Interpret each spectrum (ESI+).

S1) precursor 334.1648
334.1677  177 <C18H24NO5+ precursor>; 293.0982  108; 278.1022  44 <C14H16NO5+ (loss of C4H8)>; 244.9511  24; 226.9406  92; 188.9252  62; 175.1482  21; 161.1335  21; 161.0960  22; 161.0812  68 <C7H13O4+>; 157.1223  57 <C9H17O2+>; 154.0501  999 <C7H8NO3+>; 149.0964  61 <C10H13O+>; 147.1172  45 <C11H15+>; 143.0706  50 <C7H11O3+>; 140.0706  76 <C7H10NO2+>; 133.1014  49 <C10H13+>; 131.0856  47 <C10H11+>; 129.0548  66 <C6H9O3+>; 125.0962  68 <C8H13O+>; 124.0521  393 <C7H8O2+•>; 122.0815  41 <C4H12NO3+>; 121.1015  51 <C9H13+>; 119.0853  82 <C9H11+>; 115.0755  67 <C6H11O2+>; 111.0442  119 <C6H7O2+>; 110.0601  23; 109.1014  106 <C8H13+>; 107.0855  43 <C8H11+>; 105.0702  57 <C8H9+>; 97.1016  26; 95.0856  60 <C7H11+>; 93.0701  51 <C7H9+>; 91.0544  42 <C7H7+>; 81.0702  68 <C6H9+>; 79.0545  45 <C6H7+>
Annotation: Best ion formula, uncertain: C18H24NO5+. Observed at 9.9 min.

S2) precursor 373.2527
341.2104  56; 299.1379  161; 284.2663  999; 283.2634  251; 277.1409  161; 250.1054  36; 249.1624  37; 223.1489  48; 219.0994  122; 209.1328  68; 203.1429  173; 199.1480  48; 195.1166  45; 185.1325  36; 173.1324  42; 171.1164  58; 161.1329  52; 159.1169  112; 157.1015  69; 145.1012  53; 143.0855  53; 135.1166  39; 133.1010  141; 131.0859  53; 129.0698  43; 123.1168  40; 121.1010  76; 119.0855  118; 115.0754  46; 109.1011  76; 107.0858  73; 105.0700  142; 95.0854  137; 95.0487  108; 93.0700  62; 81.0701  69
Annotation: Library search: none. No formula scored well. Low-mass fragments fit 161.1329 C12H17+, 159.1169 C12H15+, 157.1015 C12H13+, 145.1012 C11H13+, 143.0855 C11H11+, 133.1010 C10H13+, 131.0859 C10H11+, 121.1010 C9H13+, 119.0855 C9H11+, 109.1011 C8H13+, 107.0858 C8H11+, 105.0700 C8H9+, 95.0854 C7H11+, 93.0700 C7H9+, 81.0701 C6H9+. Observed at 10.8 min.

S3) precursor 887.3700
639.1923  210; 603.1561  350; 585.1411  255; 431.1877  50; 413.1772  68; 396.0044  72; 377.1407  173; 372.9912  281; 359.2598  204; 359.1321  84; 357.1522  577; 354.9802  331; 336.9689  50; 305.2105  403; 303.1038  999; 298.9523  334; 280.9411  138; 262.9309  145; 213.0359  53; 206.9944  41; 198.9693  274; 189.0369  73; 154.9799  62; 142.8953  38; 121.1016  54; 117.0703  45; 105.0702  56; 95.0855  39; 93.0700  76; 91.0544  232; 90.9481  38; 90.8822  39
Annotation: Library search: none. No formula scored well. Low-mass fragments fit 121.1016 C9H13+, 105.0702 C8H9+, 93.0700 C7H9+, 91.0544 C7H7+. Possible markers: 91.0544 (benzyl or tropylium). Observed at 13.1 min.

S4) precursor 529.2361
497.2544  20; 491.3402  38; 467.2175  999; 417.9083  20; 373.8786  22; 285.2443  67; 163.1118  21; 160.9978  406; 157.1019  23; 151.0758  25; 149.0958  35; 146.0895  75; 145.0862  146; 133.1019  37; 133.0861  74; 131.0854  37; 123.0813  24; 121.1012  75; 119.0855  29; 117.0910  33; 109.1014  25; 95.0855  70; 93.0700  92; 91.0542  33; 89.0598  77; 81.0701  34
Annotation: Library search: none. No formula scored well. Low-mass fragments fit 145.0862 C7H13O3+, 133.0861 C6H13O3+, 121.1012 C9H13+, 95.0855 C7H11+, 93.0700 C7H9+, 89.0598 C4H9O2+. Observed at 9.2 min.

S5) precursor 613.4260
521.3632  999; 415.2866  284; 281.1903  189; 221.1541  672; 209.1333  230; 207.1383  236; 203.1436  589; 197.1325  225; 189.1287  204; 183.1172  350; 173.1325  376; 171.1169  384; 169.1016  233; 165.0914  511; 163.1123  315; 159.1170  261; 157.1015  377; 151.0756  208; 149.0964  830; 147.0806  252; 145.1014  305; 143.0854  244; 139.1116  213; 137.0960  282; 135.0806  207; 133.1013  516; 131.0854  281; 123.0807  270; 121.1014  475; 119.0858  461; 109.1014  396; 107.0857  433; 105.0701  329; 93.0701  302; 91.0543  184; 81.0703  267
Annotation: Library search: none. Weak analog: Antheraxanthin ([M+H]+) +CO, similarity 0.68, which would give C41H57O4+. Candidate ion formulas, none certain: C41H57O4+ (score 0.72, explains 96%). Top candidate: [M+H]+ of C41H56O4. Assuming C41H57O4+: assigned ions: 521.3632 C34H49O4+, 281.1903 C20H25O+, 221.1541 C14H21O2+, 209.1333 C16H17+, 207.1383 C13H19O2+, 203.1436 C14H19O+, 197.1325 C15H17+, 183.1172 C14H15+, 173.1325 C13H17+, 171.1169 C13H15+, 169.1016 C13H13+, 165.0914 C10H13O2+, 163.1123 C11H15O+, 159.1170 C12H15+, 157.1015 C12H13+, 151.0756 C9H11O2+, 149.0964 C10H13O+, 147.0806 C10H11O+, 145.1014 C11H13+, 143.0854 C11H11+, 139.1116 C9H15O+, 137.0960 C9H13O+, 135.0806 C9H11O+, 133.1013 C10H13+, 131.0854 C10H11+, 123.0807 C8H11O+, 121.1014 C9H13+, 119.0858 C9H11+, 109.1014 C8H13+, 107.0857 C8H11+, 105.0701 C8H9+, 93.0701 C7H9+, 91.0543 C7H7+, 81.0703 C6H9+. Observed at 10.3 min.

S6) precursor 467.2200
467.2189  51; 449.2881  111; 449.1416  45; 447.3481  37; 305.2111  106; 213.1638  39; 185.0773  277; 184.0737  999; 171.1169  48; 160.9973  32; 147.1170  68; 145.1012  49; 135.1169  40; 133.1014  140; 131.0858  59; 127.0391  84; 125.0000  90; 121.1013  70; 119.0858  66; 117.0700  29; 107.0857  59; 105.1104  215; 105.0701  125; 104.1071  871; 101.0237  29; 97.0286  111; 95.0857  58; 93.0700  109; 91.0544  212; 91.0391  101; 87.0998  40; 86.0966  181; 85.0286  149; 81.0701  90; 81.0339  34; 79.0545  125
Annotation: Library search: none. No formula scored well. Low-mass fragments fit 147.1170 C11H15+, 133.1014 C10H13+, 131.0858 C10H11+, 127.0391 C6H7O3+, 121.1013 C9H13+, 119.0858 C9H11+, 107.0857 C8H11+, 105.0701 C8H9+, 104.1071 C5H14NO+, 97.0286 C5H5O2+, 95.0857 C7H11+, 93.0700 C7H9+, 91.0544 C7H7+, 91.0391 C3H7O3+, 86.0966 C5H12N+, 85.0286 C4H5O2+, 81.0701 C6H9+, 79.0545 C6H7+. Possible markers: 104.1071 (choline), 91.0544 (benzyl or tropylium). Observed at 9.2 min.

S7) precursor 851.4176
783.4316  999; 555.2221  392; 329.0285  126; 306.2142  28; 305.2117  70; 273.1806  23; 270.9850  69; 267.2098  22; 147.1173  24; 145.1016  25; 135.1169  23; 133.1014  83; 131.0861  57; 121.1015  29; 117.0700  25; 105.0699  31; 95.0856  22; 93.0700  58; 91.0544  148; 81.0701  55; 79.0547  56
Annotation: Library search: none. No formula scored well. Low-mass fragments fit 133.1014 C10H13+, 131.0861 C10H11+, 93.0700 C7H9+, 91.0544 C7H7+, 81.0701 C6H9+, 79.0547 C6H7+. Observed at 13.0 min.

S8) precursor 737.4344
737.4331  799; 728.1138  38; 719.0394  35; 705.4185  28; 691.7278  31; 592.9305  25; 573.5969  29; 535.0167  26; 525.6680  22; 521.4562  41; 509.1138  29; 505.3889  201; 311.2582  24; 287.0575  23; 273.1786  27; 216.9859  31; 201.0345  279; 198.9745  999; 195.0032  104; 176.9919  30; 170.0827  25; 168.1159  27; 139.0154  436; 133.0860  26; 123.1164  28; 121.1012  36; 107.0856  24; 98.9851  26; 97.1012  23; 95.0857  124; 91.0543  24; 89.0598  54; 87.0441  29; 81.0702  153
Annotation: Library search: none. No formula scored well. Low-mass fragments fit 95.0857 C7H11+, 89.0598 C4H9O2+, 81.0702 C6H9+. Observed at 13.1 min.

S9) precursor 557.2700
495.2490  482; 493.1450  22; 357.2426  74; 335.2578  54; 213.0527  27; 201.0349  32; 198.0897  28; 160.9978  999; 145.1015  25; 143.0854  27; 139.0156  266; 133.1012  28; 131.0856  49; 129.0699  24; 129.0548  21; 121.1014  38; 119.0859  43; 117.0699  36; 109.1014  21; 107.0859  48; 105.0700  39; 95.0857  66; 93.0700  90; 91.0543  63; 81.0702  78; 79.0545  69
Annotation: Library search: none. No formula scored well. Low-mass fragments fit 95.0857 C7H11+, 93.0700 C7H9+, 91.0543 C7H7+, 81.0702 C6H9+, 79.0545 C6H7+. Observed at 9.7 min.

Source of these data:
Organism: Pseudo-nitzschia galaxiae
Acquired on: Q-Exactive
Extract: unfiltered
Material: culture dissolved organic matter
Dataset: Pseudonitzschia Metabolomes
Repository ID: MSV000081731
